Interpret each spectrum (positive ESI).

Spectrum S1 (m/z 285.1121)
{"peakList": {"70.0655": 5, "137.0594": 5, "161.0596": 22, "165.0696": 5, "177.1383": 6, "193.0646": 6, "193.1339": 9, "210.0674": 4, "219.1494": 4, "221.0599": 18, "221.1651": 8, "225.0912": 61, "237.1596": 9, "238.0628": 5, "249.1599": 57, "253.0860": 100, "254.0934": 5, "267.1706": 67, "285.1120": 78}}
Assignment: Best ion formula, uncertain: C17H17O4+. Estimated probability 0.77. RT 2.0 min.
Annotated peaks: 285.1120: C17H17O4+ precursor; 253.0860: C16H13O3+ (loss of CH4O); 225.0912: C15H13O2+ (loss of C2H4O2); 221.0599: C15H9O2+ (loss of C2H8O2); 193.0646: C14H9O+ (loss of C3H8O3); 165.0696: C13H9+ (loss of C4H8O4); 161.0596: C10H9O2+ (loss of C7H8O2); 137.0594: C8H9O2+ (loss of C9H8O2)

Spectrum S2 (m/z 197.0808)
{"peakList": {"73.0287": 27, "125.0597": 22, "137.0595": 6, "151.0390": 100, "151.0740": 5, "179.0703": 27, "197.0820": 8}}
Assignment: Tentatively beta-Hydroxypropiovanillone, COc1cc(C(=O)CCO)ccc1O (C10H12O4, [M+H]+). Likely class: Organooxygen compounds. Estimated probability 0.58. RT 2.0 min.
Ranked candidates for C10H12O4 [M+H]+: 58% beta-Hydroxypropiovanillone, COc1cc(C(=O)CCO)ccc1O; 3% 3-hydroxy-1-(3-hydroxy-4-methoxyphenyl)propan-1-one, COc1ccc(C(=O)CCO)cc1O; 39% something else
Annotated peaks: 197.0820: C10H13O4+ precursor; 179.0703: C10H11O3+ (loss of H2O); 151.0390: C8H7O3+ (loss of C2H6O); 137.0595: C8H9O2+ (loss of C2H4O2); 125.0597: C7H9O2+ (loss of C3H4O2); 73.0287: C3H5O2+ (loss of C7H8O2)

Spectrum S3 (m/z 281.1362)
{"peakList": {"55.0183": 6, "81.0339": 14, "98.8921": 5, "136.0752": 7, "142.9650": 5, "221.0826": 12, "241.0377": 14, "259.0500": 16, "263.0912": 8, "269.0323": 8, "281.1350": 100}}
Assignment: Best ion formula, uncertain: C13H22NaO5+. Another ion of the same compound would help confirm this. RT 2.1 min.

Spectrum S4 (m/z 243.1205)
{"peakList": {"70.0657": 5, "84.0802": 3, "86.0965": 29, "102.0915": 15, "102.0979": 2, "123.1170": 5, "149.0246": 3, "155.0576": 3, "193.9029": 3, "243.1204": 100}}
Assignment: Low-mass fragments fit 102.0915 C5H12NO+, 86.0965 C5H12N+. Commonly read as 86.0965 (leucine or isoleucine immonium), though other structures fit. Formula: undetermined. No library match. RT 2.1 min.

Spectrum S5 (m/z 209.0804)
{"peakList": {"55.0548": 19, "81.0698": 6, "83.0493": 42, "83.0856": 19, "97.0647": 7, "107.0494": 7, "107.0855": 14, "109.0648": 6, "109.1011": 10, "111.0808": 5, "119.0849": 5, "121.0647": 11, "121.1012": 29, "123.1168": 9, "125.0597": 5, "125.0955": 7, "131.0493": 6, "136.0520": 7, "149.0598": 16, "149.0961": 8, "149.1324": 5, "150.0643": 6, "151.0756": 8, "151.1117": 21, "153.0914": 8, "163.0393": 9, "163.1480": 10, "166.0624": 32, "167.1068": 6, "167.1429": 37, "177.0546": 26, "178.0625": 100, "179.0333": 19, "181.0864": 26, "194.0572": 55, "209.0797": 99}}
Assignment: Ion C11H13O4+, likely [M+H-H2O]+ of C11H14O5; structure open. A better scan would help confirm this. Estimated probability 0.76. RT 2.1 min.
Ranked candidates: 8% 4,5,6-trimethoxy-2,3-dihydro-1-benzofuran-3-ol, COc1cc2c(c(OC)c1OC)C(O)CO2 as [M+H-H2O]+; 4% 4,6,7-trimethoxy-1-benzofuran, COc1cc(OC)c2ccoc2c1OC as [M+H]+; 88% something else
Annotated peaks: 209.0797: C11H13O4+ precursor; 194.0572: C10H10O4+•; 181.0864: C10H13O3+ (loss of CO); 179.0333: C9H7O4+ (loss of C2H6); 178.0625: C10H10O3+•; 177.0546: C10H9O3+ (loss of CH4O); 166.0624: C9H10O3+•; 163.0393: C9H7O3+ (loss of C2H6O); 153.0914: C9H13O2+ (loss of C2O2); 151.0756: C9H11O2+ (loss of C2H2O2); 149.0598: C9H9O2+ (loss of C2H4O2); 131.0493: C9H7O+ (loss of C2H6O3); 125.0955: C8H13O+ (loss of C3O3); 125.0597: C7H9O2+ (loss of C4H4O2); 121.1012: C9H13+ (loss of C2O4); 121.0647: C8H9O+ (loss of C3H4O3); 119.0849: C9H11+ (loss of C2H2O4); 111.0808: C7H11O+ (loss of C4H2O3); 109.1011: C8H13+ (loss of C3O4); 109.0648: C7H9O+ (loss of C4H4O3); 107.0855: C8H11+ (loss of C3H2O4); 107.0494: C7H7O+ (loss of C4H6O3); 97.0647: C6H9O+ (loss of C5H4O3); 83.0493: C5H7O+ (loss of C6H6O3); 81.0698: C6H9+ (loss of C5H4O4); 55.0548: C4H7+ (loss of C7H6O4)

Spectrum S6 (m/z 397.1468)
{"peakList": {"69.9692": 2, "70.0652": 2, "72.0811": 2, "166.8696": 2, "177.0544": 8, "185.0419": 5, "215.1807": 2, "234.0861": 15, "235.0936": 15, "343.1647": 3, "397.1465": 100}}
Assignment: Mass differences fit C6H10O5 to 235.0936. Low-mass fragments fit 72.0811 C4H10N+, 70.0652 C4H8N+. Formula: undetermined. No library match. RT 2.1 min.

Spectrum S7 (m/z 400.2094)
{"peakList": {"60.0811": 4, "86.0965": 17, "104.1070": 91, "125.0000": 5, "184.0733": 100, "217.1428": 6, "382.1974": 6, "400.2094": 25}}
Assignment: Tentatively the lipid LPC 8:0;O (C16H34NO8P, [M+H]+). Estimated probability 0.62. RT 2.2 min.
Annotated peaks: 400.2094: C16H35NO8P+ precursor; 217.1428: C11H21O4+ (loss of C5H14NO4P); 184.0733: C5H15NO4P+; 125.0000: C2H6O4P+; 104.1070: C5H14NO+; 86.0965: C5H12N+; 60.0811: C3H10N+

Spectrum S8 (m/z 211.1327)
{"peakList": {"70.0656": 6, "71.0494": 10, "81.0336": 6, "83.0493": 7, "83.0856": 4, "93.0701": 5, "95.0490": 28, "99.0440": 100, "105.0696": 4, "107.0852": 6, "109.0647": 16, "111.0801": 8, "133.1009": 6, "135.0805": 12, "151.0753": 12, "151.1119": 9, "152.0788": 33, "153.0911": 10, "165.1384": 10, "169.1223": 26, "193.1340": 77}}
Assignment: Ion C12H19O3+, likely [M+H]+ of C12H18O3; structure open. Estimated probability 0.81. RT 2.2 min.
Annotated peaks: 169.1223: C10H17O2+ (loss of C2H2O); 153.0911: C9H13O2+ (loss of C3H6O); 151.1119: C10H15O+ (loss of C2H4O2); 151.0753: C9H11O2+ (loss of C3H8O); 135.0805: C9H11O+ (loss of C3H8O2); 133.1009: C10H13+ (loss of C2H6O3); 111.0801: C7H11O+ (loss of C5H8O2); 109.0647: C7H9O+ (loss of C5H10O2); 107.0852: C8H11+ (loss of C4H8O3); 105.0696: C8H9+ (loss of C4H10O3); 99.0440: C5H7O2+ (loss of C7H12O); 95.0490: C6H7O+ (loss of C6H12O2); 93.0701: C7H9+ (loss of C5H10O3); 83.0856: C6H11+ (loss of C6H8O3); 83.0493: C5H7O+ (loss of C7H12O2); 81.0336: C5H5O+ (loss of C7H14O2); 71.0494: C4H7O+ (loss of C8H12O2)

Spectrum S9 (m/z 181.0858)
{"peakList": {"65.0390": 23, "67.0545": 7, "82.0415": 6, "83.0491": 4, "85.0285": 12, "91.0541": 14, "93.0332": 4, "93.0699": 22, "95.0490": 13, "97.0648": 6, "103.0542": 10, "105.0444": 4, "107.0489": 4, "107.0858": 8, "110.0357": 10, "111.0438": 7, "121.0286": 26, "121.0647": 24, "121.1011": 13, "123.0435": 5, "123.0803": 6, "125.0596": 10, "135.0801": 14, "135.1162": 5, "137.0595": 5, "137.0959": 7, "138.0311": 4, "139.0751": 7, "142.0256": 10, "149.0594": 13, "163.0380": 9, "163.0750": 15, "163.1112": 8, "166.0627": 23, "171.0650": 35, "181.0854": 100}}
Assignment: Composition C10H13O3+; not identified further. Estimated probability 0.99. RT 2.2 min.
Annotated peaks: 181.0854: C10H13O3+ precursor; 166.0627: C9H10O3+•; 163.0750: C10H11O2+ (loss of H2O); 149.0594: C9H9O2+ (loss of CH4O); 139.0751: C8H11O2+ (loss of C2H2O); 138.0311: C7H6O3+•; 137.0959: C9H13O+ (loss of CO2); 137.0595: C8H9O2+ (loss of C2H4O); 135.0801: C9H11O+ (loss of CH2O2); 125.0596: C7H9O2+ (loss of C3H4O); 123.0803: C8H11O+ (loss of C2H2O2); 123.0435: C7H7O2+ (loss of C3H6O); 121.0647: C8H9O+ (loss of C2H4O2); 121.0286: C7H5O2+ (loss of C3H8O); 111.0438: C6H7O2+ (loss of C4H6O); 110.0357: C6H6O2+•; 107.0858: C8H11+ (loss of C2H2O3); 107.0489: C7H7O+ (loss of C3H6O2); 103.0542: C8H7+ (loss of C2H6O3); 97.0648: C6H9O+ (loss of C4H4O2); 95.0490: C6H7O+ (loss of C4H6O2); 93.0699: C7H9+ (loss of C3H4O3); 93.0332: C6H5O+ (loss of C4H8O2); 91.0541: C7H7+ (loss of C3H6O3); 85.0285: C4H5O2+ (loss of C6H8O); 83.0491: C5H7O+ (loss of C5H6O2); 67.0545: C5H7+ (loss of C5H6O3); 65.0390: C5H5+ (loss of C5H8O3)

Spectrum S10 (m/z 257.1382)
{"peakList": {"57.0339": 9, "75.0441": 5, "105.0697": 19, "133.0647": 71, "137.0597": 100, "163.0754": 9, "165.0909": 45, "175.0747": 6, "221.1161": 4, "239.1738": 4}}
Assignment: Tentatively 2-[4-(3-Hydroxypropyl)-2-methoxyphenoxy]-1,3-propanediol, COc1cc(CCCO)ccc1OC(CO)CO (C13H20O5, [M+H]+). Likely class: Phenol ethers. Estimated probability 0.65. RT 2.2 min.
Ranked candidates for C13H20O5 [M+H]+: 65% 2-[4-(3-Hydroxypropyl)-2-methoxyphenoxy]-1,3-propanediol, COc1cc(CCCO)ccc1OC(CO)CO; 35% something else
Annotated peaks: 175.0747: C11H11O2+ (loss of C2H10O3); 165.0909: C10H13O2+ (loss of C3H8O3); 163.0754: C10H11O2+ (loss of C3H10O3); 137.0597: C8H9O2+ (loss of C5H12O3); 133.0647: C9H9O+ (loss of C4H12O4); 105.0697: C8H9+ (loss of C5H12O5); 75.0441: C3H7O2+ (loss of C10H14O3); 57.0339: C3H5O+

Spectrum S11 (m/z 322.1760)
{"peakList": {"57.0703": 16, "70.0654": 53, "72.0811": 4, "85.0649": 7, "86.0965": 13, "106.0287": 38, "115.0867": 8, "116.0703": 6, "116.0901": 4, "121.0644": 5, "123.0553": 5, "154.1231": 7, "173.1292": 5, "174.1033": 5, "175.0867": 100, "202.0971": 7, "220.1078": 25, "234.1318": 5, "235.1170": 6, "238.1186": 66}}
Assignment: [M+H]+ of C16H23N3O4; a weak lead is Val-Gly-Phe, CC(C)C(N)C(=O)NCC(=O)NC(Cc1ccccc1)C(=O)O or something close to it. Likely class: Polypeptides. A better scan would help confirm this. Estimated probability 0.60. RT 2.3 min.
Ranked candidates for C16H23N3O4 [M+H]+: 60% Val-Gly-Phe, CC(C)C(N)C(=O)NCC(=O)NC(Cc1ccccc1)C(=O)O; 40% something else
Annotated peaks: 238.1186: C11H16N3O3+ (loss of C5H8O); 220.1078: C11H14N3O2+ (loss of C5H10O2); 202.0971: C11H12N3O+ (loss of C5H12O3); 175.0867: C10H11N2O+ (loss of C6H13NO3); 174.1033: C10H12N3+ (loss of C6H12O4); 173.1292: C8H17N2O2+ (loss of C8H7NO2); 154.1231: C9H16NO+ (loss of C7H8N2O3); 123.0553: C6H7N2O+ (loss of C10H17NO3); 121.0644: C8H9O+; 116.0703: C5H10NO2+; 115.0867: C5H11N2O+; 106.0287: C6H4NO+; 86.0965: C5H12N+; 85.0649: C5H9O+; 72.0811: C4H10N+; 70.0654: C4H8N+; 57.0703: C4H9+

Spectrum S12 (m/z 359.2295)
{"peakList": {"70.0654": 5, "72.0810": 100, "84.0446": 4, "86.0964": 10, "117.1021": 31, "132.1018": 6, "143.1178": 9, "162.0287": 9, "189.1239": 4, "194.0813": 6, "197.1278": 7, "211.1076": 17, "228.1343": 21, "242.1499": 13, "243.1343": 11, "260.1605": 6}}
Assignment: [M+H]+ of C16H30N4O5; a weak lead is Val-Gln-Ile, CCC(C)C(NC(=O)C(CCC(N)=O)NC(=O)C(N)C(C)C)C(=O)O or something close to it. Estimated probability 0.50. RT 2.3 min.
Ranked candidates for C16H30N4O5 [M+H]+: 15% Val-Gln-Ile, CCC(C)C(NC(=O)C(CCC(N)=O)NC(=O)C(N)C(C)C)C(=O)O; 13% Val-Gln-Leu, CC(C)CC(NC(=O)C(CCC(N)=O)NC(=O)C(N)C(C)C)C(=O)O; 72% something else
Annotated peaks: 260.1605: C11H22N3O4+ (loss of C5H9NO); 243.1343: C11H19N2O4+ (loss of C5H12N2O); 242.1499: C11H20N3O3+ (loss of C5H11NO2); 228.1343: C10H18N3O3+ (loss of C6H13NO2); 211.1076: C10H15N2O3+ (loss of C6H16N2O2); 197.1278: C10H17N2O2+ (loss of C6H14N2O3); 194.0813: C10H12NO3+ (loss of C6H19N3O2); 189.1239: C8H17N2O3+ (loss of C8H14N2O2); 143.1178: C7H15N2O+; 132.1018: C6H14NO2+; 117.1021: C5H13N2O+; 86.0964: C5H12N+; 84.0446: C4H6NO+; 72.0810: C4H10N+; 70.0654: C4H8N+

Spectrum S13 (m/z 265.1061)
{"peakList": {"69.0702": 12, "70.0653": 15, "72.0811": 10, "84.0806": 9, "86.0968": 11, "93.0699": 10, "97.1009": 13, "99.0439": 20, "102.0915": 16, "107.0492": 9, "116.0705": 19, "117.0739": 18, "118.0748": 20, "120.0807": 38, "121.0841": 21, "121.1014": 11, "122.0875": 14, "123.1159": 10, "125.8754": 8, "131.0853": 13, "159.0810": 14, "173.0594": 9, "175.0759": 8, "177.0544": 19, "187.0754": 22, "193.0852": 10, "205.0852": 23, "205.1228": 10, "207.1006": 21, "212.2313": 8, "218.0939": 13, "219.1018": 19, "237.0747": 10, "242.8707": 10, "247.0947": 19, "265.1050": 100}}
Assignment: Mass differences fit H2O to 247.0947, C2H4 to 237.0747, CH2O2 to 219.1018, C2H4O2 to 205.0852. Low-mass fragments fit 131.0853 C10H11+, 121.1014 C9H13+, 120.0807 C8H10N+, 116.0705 C5H10NO2+, 107.0492 C7H7O+, 102.0915 C5H12NO+, 99.0439 C5H7O2+, 97.1009 C7H13+, 93.0699 C7H9+, 86.0968 C5H12N+, 84.0806 C5H10N+, 72.0811 C4H10N+, 70.0653 C4H8N+, 69.0702 C5H9+. Commonly read as 120.0807 (phenylalanine immonium), 86.0968 (leucine or isoleucine immonium), 84.0806 (lysine or pipecolate immonium), though other structures fit. Formula: undetermined. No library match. RT 2.3 min.

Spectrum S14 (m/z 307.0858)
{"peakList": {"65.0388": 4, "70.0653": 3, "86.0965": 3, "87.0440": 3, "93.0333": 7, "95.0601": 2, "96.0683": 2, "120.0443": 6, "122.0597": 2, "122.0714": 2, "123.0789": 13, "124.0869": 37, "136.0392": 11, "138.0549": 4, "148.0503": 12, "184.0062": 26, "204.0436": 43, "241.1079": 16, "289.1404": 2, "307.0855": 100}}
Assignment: Likely Cc1cc(C)nc(NS(=O)(=O)c2ccc(NC=O)cc2)n1 (C13H14N4O3S, [M+H]+). Estimated probability 0.73. RT 2.4 min.
Ranked candidates for C13H14N4O3S [M+H]+: 73% Cc1cc(C)nc(NS(=O)(=O)c2ccc(NC=O)cc2)n1; 27% something else
Annotated peaks: 307.0855: C13H15N4O3S+ precursor; 241.1079: C13H13N4O+ (loss of H2O2S); 204.0436: C6H10N3O3S+ (loss of C7H5N); 184.0062: C7H6NO3S+ (loss of C6H9N3); 148.0503: C7H6N3O+ (loss of C6H9NO2S); 138.0549: C7H8NO2+ (loss of C6H7N3OS); 136.0392: C7H6NO2+ (loss of C6H9N3OS); 124.0869: C6H10N3+ (loss of C7H5NO3S); 123.0789: C6H9N3+•; 122.0714: C6H8N3+ (loss of C7H7NO3S); 122.0597: C7H8NO+ (loss of C6H7N3O2S); 120.0443: C7H6NO+ (loss of C6H9N3O2S); 95.0601: C5H7N2+; 93.0333: C6H5O+; 87.0440: C4H7O2+; 70.0653: C4H8N+; 65.0388: C5H5+

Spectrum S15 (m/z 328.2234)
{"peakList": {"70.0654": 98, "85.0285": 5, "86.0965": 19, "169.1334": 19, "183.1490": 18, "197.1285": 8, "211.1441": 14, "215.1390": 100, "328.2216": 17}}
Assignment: [M+H]+ of C16H29N3O4; a weak lead is CCC(C)C(NC(=O)C1CCCN1C(=O)C(N)C(C)C)C(=O)O or something close to it. Estimated probability 0.52. RT 2.4 min.
Ranked candidates for C16H29N3O4 [M+H]+: 28% Ile-Pro-Val, CCC(C)C(N)C(=O)N1CCCC1C(=O)NC(C(=O)O)C(C)C; 10% Leu-Pro-Val, CC(C)CC(N)C(=O)N1CCCC1C(=O)NC(C(=O)O)C(C)C; 3% CCC(C)C(NC(=O)C1CCCN1C(=O)C(N)C(C)C)C(=O)O; 59% something else
Annotated peaks: 328.2216: C16H30N3O4+ precursor; 215.1390: C10H19N2O3+ (loss of C6H11NO); 211.1441: C11H19N2O2+ (loss of C5H11NO2); 197.1285: C10H17N2O2+ (loss of C6H13NO2); 183.1490: C10H19N2O+ (loss of C6H11NO3); 169.1334: C9H17N2O+ (loss of C7H13NO3); 86.0965: C5H12N+; 85.0285: C4H5O2+; 70.0654: C4H8N+

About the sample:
Source given for the study: environmental samples
Mass spectrometer: Q Exactive
Sample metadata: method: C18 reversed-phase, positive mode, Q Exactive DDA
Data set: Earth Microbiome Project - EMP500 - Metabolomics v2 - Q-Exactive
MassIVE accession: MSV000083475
